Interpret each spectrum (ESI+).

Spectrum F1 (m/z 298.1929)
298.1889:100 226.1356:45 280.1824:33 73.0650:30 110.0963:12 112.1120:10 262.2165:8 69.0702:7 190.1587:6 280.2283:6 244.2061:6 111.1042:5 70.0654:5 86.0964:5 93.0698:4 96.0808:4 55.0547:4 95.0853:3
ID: Neutral losses: H2O to 280.1824, HCl to 262.2165. Small ions: 112.1120 C7H14N+, 110.0963 C7H12N+, 96.0808 C6H10N+, 95.0853 C7H11+, 93.0698 C7H9+, 86.0964 C5H12N+, 73.0650 C4H9O+, 70.0654 C4H8N+, 69.0702 C5H9+, 55.0547 C4H7+. Tentative formulas, best first: C17H29ClNO+ 0.26. Observed at 3.8 min.

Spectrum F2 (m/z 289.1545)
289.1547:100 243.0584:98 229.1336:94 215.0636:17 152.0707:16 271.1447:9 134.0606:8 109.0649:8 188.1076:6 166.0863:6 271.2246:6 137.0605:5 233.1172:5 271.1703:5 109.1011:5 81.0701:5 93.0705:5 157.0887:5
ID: C16H21N2O3+; most likely C16H20N2O3 as [M+H]+. No structure assigned. Observed at 4.0 min.

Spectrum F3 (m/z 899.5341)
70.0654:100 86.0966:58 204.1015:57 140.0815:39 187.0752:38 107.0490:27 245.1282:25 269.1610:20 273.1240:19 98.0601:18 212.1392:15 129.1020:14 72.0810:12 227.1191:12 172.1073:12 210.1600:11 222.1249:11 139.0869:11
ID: Small ions: 172.1073 C7H14N3O2+, 140.0815 C6H10N3O+, 139.0869 C7H11N2O+, 129.1020 C6H13N2O+, 107.0490 C7H7O+, 98.0601 C5H8NO+, 86.0966 C5H12N+, 72.0810 C4H10N+, 70.0654 C4H8N+. Observed at 4.1 min.

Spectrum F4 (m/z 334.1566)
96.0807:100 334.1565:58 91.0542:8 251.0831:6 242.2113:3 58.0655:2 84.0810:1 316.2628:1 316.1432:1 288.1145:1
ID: Tentative formulas, best first: C19H25ClNO2+ 0.77. Top candidate: [M+H]+ of C19H24ClNO2. Under C19H25ClNO2+: main product ions: 251.0831 C14H16ClO2+, 96.0807 C6H10N+, 91.0542 C7H7+. Observed at 4.2 min.

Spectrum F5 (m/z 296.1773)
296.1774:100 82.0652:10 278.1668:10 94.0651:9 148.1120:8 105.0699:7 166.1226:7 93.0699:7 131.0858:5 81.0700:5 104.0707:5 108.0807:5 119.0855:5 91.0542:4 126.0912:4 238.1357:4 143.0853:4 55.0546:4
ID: Tentative composition C17H27ClNO+. (p = 0.89). Observed at 4.3 min.
Assigned peaks: 55.0546 C4H7+; 81.0700 C6H9+; 82.0652 C5H8N+; 91.0542 C7H7+; 93.0699 C7H9+; 94.0651 C6H8N+; 105.0699 C8H9+ loss of C9H18ClNO; 108.0807 C7H10N+ loss of C10H17ClO; 119.0855 C9H11+ loss of C8H16ClNO; 126.0912 C7H12NO+ loss of C10H15Cl; 131.0858 C10H11+ loss of C7H16ClNO; 143.0853 C11H11+ loss of C6H16ClNO; 148.1120 C10H14N+ loss of C7H13ClO; 166.1226 C10H16NO+ loss of C7H11Cl; 238.1357 C14H21ClN+ loss of C3H6O; 278.1668 C17H25ClN+ loss of H2O; 296.1774 C17H27ClNO+ precursor

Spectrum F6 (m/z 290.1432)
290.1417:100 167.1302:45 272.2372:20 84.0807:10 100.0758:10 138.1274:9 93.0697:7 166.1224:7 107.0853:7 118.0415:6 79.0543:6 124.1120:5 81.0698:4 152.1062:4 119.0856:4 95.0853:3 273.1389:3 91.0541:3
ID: Small ions: 166.1224 C10H16NO+, 138.1274 C9H16N+, 124.1120 C8H14N+, 119.0856 C9H11+, 107.0853 C8H11+, 100.0758 C5H10NO+, 95.0853 C7H11+, 93.0697 C7H9+, 91.0541 C7H7+, 84.0807 C5H10N+, 81.0698 C6H9+, 79.0543 C6H7+. Observed at 4.4 min.

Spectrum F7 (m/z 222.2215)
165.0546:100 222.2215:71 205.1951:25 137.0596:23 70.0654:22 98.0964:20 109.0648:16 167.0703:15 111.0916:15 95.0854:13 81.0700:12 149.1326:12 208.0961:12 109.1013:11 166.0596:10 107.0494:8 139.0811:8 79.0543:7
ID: Tentative composition C15H28N+. Observed at 4.5 min.

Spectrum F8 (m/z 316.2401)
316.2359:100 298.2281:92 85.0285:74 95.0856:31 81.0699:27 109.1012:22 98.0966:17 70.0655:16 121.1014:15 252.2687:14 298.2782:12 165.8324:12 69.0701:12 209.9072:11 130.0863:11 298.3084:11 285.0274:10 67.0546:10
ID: Small ions: 121.1014 C9H13+, 109.1012 C8H13+, 98.0966 C6H12N+, 95.0856 C7H11+, 85.0285 C4H5O2+, 81.0699 C6H9+, 70.0655 C4H8N+, 69.0701 C5H9+, 67.0546 C5H7+. Observed at 4.7 min.

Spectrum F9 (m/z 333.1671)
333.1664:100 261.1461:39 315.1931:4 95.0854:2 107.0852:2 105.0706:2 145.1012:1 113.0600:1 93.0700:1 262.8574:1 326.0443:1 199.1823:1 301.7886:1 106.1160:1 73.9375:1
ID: C17H26NaO5+; most likely C17H26O5 as [M+Na]+. No structure assigned. (p = 0.74). Observed at 5.3 min.
Assigned peaks: 95.0854 C7H11+; 107.0852 C8H11+; 261.1461 C14H22NaO3+ loss of C3H4O2; 333.1664 C17H26NaO5+ precursor
Chance of each structure for C17H26O5 [M+Na]+: CC1CCC2C(C)C(CC=O)OC3OC4(C)CCC1C32OO4 (0.30); not listed (0.70)

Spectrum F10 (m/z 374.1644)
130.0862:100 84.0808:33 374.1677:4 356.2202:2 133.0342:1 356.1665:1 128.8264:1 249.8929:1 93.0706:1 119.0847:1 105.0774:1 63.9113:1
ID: Small ions: 130.0862 C6H12NO2+, 84.0808 C5H10N+. Observed at 5.4 min.

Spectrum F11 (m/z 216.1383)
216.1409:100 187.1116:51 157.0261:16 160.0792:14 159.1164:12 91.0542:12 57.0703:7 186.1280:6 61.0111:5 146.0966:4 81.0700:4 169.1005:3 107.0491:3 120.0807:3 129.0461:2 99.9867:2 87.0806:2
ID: Neutral losses: CH2O to 186.1280. Small ions: 169.1005 C13H13+, 159.1164 C12H15+, 146.0966 C10H12N+, 120.0807 C8H10N+, 107.0491 C7H7O+, 91.0542 C7H7+, 81.0700 C6H9+, 57.0703 C4H9+. Observed at 5.7 min.

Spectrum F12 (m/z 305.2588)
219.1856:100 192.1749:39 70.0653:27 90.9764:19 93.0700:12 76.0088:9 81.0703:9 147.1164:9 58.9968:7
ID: C19H33N2O+; most likely C19H32N2O as [M+H]+. No structure assigned. (p = 0.72). Observed at 7.1 min.
Assigned peaks: 70.0653 C4H8N+; 81.0703 C6H9+; 93.0700 C7H9+; 147.1164 C11H15+ loss of C8H18N2O; 192.1749 C13H22N+ loss of C6H11NO; 219.1856 C14H23N2+ loss of C5H10O
Chance of each structure for C19H32N2O [M+H]+: CC(CCC1C=CN(C(=O)C(C)(C)C)C=C1)C1CCCN1C (0.11); CC(C)C12CN3CC(C(C)C)(CN(C1)C31CCCCC1)C2=O (0.04); not listed (0.85)

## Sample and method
Source given for the study: environmental samples
Acquired on: Q Exactive
Study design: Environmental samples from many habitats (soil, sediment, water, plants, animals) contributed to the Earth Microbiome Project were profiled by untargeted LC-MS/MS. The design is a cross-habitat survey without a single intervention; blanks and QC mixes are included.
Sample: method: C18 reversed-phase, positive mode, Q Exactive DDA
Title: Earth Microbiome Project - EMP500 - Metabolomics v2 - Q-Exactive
